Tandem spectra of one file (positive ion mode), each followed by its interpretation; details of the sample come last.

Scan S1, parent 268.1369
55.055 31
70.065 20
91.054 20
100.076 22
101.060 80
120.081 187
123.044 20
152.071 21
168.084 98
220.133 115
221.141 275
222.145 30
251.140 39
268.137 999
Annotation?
Neutral losses: CH4S to 220.133. Ranked ion formulas (unconfirmed): C14H22NO2S+ (75% of fragment height). If right, neutral C14H21NO2S, [M+H]+. If C14H22NO2S+: fragment formulas: 220.133 C13H18NO2+, 168.084 C9H14NS+, 152.071 C8H10NO2+, 123.044 C7H7O2+, 120.081 C8H10N+, 101.060 C5H9O2+, 100.076 C5H10NO+, 91.054 C7H7+, 70.065 C4H8N+, 55.055 C4H7+. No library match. Elutes at 2.2 min.

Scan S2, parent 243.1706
70.065 247 C4H8N+
86.097 249 C5H12N+
98.097 999 C6H12N+
100.076 343 C5H10NO+
100.112 329 C6H14N+
108.045 167 C6H6NO+
120.081 190 C8H10N+
121.065 164 C8H9O+
123.044 259 C7H7O2+
126.055 218 C6H8NO2+
140.144 440 C9H18N+
182.082 226
221.931 162
243.170 961 C12H23N2O3+ (precursor)
What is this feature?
Ion formula probably C12H23N2O3+. A better scan would help confirm this. Elutes at 0.7 min.

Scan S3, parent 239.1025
73.029 52 C3H5O2+
89.060 188 C4H9O2+
101.060 123 C5H9O2+
119.016 71
122.024 104 C6H4NO2+
122.097 103 C8H12N+
133.086 60
159.044 211 C10H7O2+
193.050 58 C10H9O4+
194.082 124 C10H12NO3+
222.076 999 C11H12NO4+
222.113 55
223.080 93
239.103 71 C11H15N2O4+ (precursor)
Identity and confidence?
Ion formula C11H15N2O4+; adduct and structure open. A better scan would help confirm this. Elutes at 2.3 min.

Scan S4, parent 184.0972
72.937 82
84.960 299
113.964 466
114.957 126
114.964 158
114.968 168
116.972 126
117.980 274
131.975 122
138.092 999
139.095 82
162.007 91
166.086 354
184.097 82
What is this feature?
Ion formula probably C9H14NO3+. Some main peaks are unassigned, so the spectrum may be mixed. Elutes at 1.3 min.

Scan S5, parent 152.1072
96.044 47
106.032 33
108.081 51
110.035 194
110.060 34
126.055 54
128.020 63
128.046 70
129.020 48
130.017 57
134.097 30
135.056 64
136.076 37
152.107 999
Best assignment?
Ion formula probably C9H14NO+. Elutes at 0.3 min.

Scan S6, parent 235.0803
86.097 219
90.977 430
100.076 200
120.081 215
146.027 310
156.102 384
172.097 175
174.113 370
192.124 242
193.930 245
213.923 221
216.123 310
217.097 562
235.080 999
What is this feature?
Ion formula C8H12N4NaO3+; adduct and structure open. This ion alone may not settle the call. Elutes at 0.6 min.

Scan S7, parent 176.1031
55.055 251 C4H7+
58.066 316 C3H8N+
70.065 457 C4H8N+
76.076 286 C3H10NO+
84.045 134 C4H6NO+
101.060 693 C5H9O2+
112.076 215
112.112 354
113.071 345 C5H9N2O+
115.087 155 C5H11N2O+
140.107 999
149.012 208
158.118 351
159.076 520 C6H11N2O3+
Which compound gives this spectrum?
Ion C6H14N3O3+, likely [M+H]+ of C6H13N3O3; structure open. Elutes at 0.3 min.
Candidates for C6H13N3O3 [M+H]+, with the chance of each: Citrulline, NC(=O)NCCCC(N)C(=O)O 0.42; none of these 0.58

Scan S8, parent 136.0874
55.935 172
68.050 158 C4H6N+
83.061 153 C4H7N2+
91.054 475
95.060 227 C5H7N2+
96.068 120
107.086 143
109.076 318 C6H9N2+
110.060 152
110.071 145 C5H8N3+
114.971 134
119.061 106 C7H7N2+
128.951 212
136.087 999 C7H10N3+ (precursor)
Best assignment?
Ion formula probably C7H10N3+. Elutes at 0.1 min.

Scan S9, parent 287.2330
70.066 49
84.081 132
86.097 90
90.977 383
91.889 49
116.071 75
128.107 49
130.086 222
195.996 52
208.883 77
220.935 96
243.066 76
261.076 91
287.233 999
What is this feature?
By mass alone: 130.086 C6H12NO2+, 128.107 C7H14NO+, 116.071 C5H10NO2+, 86.097 C5H12N+, 84.081 C5H10N+, 70.066 C4H8N+. Formula: undetermined. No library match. Elutes at 2.1 min.

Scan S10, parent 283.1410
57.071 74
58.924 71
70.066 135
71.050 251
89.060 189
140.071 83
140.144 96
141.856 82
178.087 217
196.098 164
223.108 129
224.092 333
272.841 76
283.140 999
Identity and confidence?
By mass alone: 140.144 C9H18N+, 140.071 C7H10NO2+, 89.060 C4H9O2+, 71.050 C4H7O+, 70.066 C4H8N+. Formula: undetermined. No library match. Elutes at 1.3 min.

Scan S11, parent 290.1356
70.065 61 C4H8N+
81.034 69 C5H5O+
84.081 98 C5H10N+
127.039 85 C6H7O3+
130.050 136 C5H8NO3+
130.087 46 C6H12NO2+
144.066 48 C6H10NO3+
146.093 138 C5H12N3O2+
159.028 550 C4H5N3O4+•
200.104 106 C8H14N3O3+
230.114 72 C9H16N3O4+
272.125 52 C11H18N3O5+
274.092 46
290.135 999 C11H20N3O6+ (precursor)
Which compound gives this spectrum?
Ion formula probably C11H20N3O6+. A better scan would help confirm this. Elutes at 0.3 min.

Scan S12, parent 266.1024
70.065 254 C4H8N+
101.042 297
101.060 205 C5H9O2+
120.081 343 C8H10N+
152.071 279 C8H10NO2+
161.060 330 C10H9O2+
185.060 303 C12H9O2+
189.055 223 C11H9O3+
203.071 775 C12H11O3+
220.096 228 C12H14NO3+
220.133 371
221.141 666
231.065 999 C13H11O4+
266.102 434 C13H16NO5+ (precursor)
Annotation?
Ion C13H16NO5+, likely [M+H]+ of C13H15NO5; structure open. Elutes at 2.2 min.

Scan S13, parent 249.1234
84.045 213 C4H6NO+
98.060 97 C5H8NO+
126.055 651 C6H8NO2+
138.055 636 C7H8NO2+
144.066 252 C6H10NO3+
160.076 291 C10H10NO+
168.066 132 C8H10NO3+
184.076 111 C12H10NO+
186.077 180
202.087 999 C12H12NO2+
203.090 168
204.087 213
220.097 329 C12H14NO3+
249.123 500 C13H17N2O3+ (precursor)
Best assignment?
Ion formula C13H17N2O3+; adduct and structure open. A better scan would help confirm this. Elutes at 0.4 min.

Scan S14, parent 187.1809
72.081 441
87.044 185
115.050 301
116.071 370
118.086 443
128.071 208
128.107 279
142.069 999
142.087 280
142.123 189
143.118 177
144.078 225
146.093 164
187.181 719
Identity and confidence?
Ion formula probably C10H23N2O+. This spectrum alone may not be enough to confirm it. Some main peaks are unassigned, so the spectrum may be mixed. Elutes at 0.3 min.

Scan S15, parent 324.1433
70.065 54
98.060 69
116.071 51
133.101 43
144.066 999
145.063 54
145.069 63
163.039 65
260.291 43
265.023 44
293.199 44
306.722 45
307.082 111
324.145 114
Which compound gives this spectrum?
By mass alone: 144.066 C6H10NO3+, 116.071 C5H10NO2+, 98.060 C5H8NO+, 70.065 C4H8N+. Ranked ion formulas (unconfirmed): C16H22NO6+ (56% of fragment height). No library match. Elutes at 0.8 min.

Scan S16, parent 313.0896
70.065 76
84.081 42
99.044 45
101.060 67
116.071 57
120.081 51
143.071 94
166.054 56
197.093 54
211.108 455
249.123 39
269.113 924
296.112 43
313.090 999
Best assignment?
Ion formula C12H18NaO8+; adduct and structure open. This ion alone may not settle the call. Some main peaks are unassigned, so the spectrum may be mixed. Elutes at 0.5 min.

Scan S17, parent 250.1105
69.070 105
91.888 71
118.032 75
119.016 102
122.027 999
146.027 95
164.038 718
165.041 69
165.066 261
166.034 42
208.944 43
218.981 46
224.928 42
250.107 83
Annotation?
By mass alone: 69.070 C5H9+. Ranked ion formulas (unconfirmed): C10H20NO4S+ (49% of fragment height). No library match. Elutes at 1.9 min.

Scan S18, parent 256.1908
70.065 29 C4H8N+
89.060 45
114.128 238 C7H16N+
127.039 25 C6H7O3+
133.086 25
156.138 37 C9H18NO+
166.086 24
189.044 61
210.124 23
212.092 27
216.102 24
239.149 46
240.087 22
256.191 999 C14H26NO3+ (precursor)
Best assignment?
Ion C14H26NO3+, likely [M+H]+ of C14H25NO3; structure open. Elutes at 0.8 min.

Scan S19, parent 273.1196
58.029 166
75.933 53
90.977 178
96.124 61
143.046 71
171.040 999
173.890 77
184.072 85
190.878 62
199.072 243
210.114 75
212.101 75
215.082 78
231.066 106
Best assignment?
By mass alone: 171.040 C6H7N2O4+, 143.046 C5H7N2O3+, 58.029 C2H4NO+. Formula: undetermined. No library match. Elutes at 1.8 min.

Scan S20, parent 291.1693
70.065 103 C4H8N+
84.081 157 C5H10N+
86.097 57 C5H12N+
98.097 999 C6H12N+
113.060 47 C6H9O2+
120.081 67 C8H10N+
123.081 46 C8H11O+
125.096 47 C8H13O+
159.116 45 C12H15+
193.139 47
237.149 65 C14H21O3+
245.165 240 C15H21N2O+
274.107 58
291.170 401 C16H23N2O3+ (precursor)
Annotation?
Ion formula probably C16H23N2O3+. A better scan would help confirm this. Elutes at 2.3 min.

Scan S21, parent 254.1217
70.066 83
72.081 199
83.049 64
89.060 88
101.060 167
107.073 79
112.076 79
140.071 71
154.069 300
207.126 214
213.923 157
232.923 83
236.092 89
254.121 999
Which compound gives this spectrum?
Ion formula probably C12H17N2O4+. What was isolated is the M+1 isotope of that ion. Elutes at 1.3 min.

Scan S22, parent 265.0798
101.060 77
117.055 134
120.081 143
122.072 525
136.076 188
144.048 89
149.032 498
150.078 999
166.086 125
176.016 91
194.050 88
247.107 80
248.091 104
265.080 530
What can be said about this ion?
Ion formula C10H14N2NaO5+; adduct and structure open. Elutes at 0.5 min.

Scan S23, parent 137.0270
55.018 822 C3H3O+
56.022 27
65.006 474 CH5OS+
73.029 999 C3H5O2+
74.032 37
79.021 90 C2H7OS+
91.054 15
93.045 12
95.060 32
119.016 428 C4H7O2S+
120.020 21
120.081 20
121.040 119
137.027 44 C4H9O3S+ (precursor)
What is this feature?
[M+H]+ of C4H8O3S, probably 3-methylsulfinylpropanoic acid, C[S+]([O-])CCC(=O)O. Class: Sulfoxides. Elutes at 0.3 min.
Candidates for C4H8O3S [M+H]+, with the chance of each: 3-methylsulfinylpropanoic acid, C[S+]([O-])CCC(=O)O 0.72; none of these 0.28

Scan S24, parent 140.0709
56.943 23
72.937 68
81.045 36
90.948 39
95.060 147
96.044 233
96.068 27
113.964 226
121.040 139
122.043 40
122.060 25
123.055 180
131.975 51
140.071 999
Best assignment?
Ion formula probably C7H10NO2+. This spectrum alone may not be enough to confirm it. Elutes at 0.3 min.

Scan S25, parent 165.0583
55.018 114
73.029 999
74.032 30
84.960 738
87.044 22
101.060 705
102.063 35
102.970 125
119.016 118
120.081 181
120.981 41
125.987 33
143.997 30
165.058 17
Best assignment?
Neutral losses: C2H6O to 119.016. By mass alone: 101.060 C5H9O2+, 73.029 C3H5O2+. Formula: undetermined. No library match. Elutes at 0.8 min.

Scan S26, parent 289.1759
55.055 30 C4H7+
70.065 18 C4H8N+
81.034 30 C5H5O+
90.977 119
100.076 31 C5H10NO+
101.060 158 C5H9O2+
118.087 32 C5H12NO2+
139.039 25 C7H7O3+
169.086 20 C9H13O3+
189.124 38 C8H17N2O3+
220.935 38
248.900 24
249.804 18
289.176 999 C13H25N2O5+ (precursor)
Annotation?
Ion formula C13H25N2O5+; adduct and structure open. Class: Carboxylic acids and derivatives. A better scan would help confirm this. Elutes at 0.8 min.

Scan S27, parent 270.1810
70.065 381 C4H8N+
84.081 422 C5H10N+
84.960 456
110.097 999 C7H12N+
127.123 407 C7H15N2+
136.076 385 C8H10NO+
154.087 378 C8H12NO2+
174.901 378
192.912 498
220.906 446
248.901 469
253.155 464 C13H21N2O3+
266.911 371
270.182 586 C13H24N3O3+ (precursor)
What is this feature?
Ion C13H24N3O3+, likely [M+H]+ of C13H23N3O3; structure open. Class: Carboxylic acids and derivatives. A better scan would help confirm this. Elutes at 2.0 min.

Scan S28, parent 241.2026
70.065 191 C4H8N+
86.096 266 C5H12N+
91.054 168 C7H7+
98.060 175 C5H8NO+
113.107 325 C6H13N2+
114.092 469 C6H12NO+
131.118 243 C6H15N2O+
144.102 168
156.113 505 C7H14N3O+
173.140 156 C7H17N4O+
196.097 145
197.129 224
224.128 325
241.202 999 C12H25N4O+ (precursor)
What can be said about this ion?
Ion C12H25N4O+, likely [M+H]+ of C12H24N4O; structure open. Class: Carboxylic acids and derivatives. Elutes at 2.3 min.
Candidates for C12H24N4O [M+H]+, with the chance of each: CC(=O)NCCCCNC(N)=NCC=C(C)C 0.53; CC(=O)NCCCCN(CC=C(C)C)C(=N)N 0.13; CC(=O)NCCCCN(C=NN)CC=C(C)C 0.03; none of these 0.31

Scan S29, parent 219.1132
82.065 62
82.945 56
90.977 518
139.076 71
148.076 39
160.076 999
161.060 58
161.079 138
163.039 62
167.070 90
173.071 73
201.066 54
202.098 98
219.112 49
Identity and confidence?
By mass alone: 139.076 C8H11O2+, 82.065 C5H8N+. Formula: undetermined. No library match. Elutes at 2.1 min.
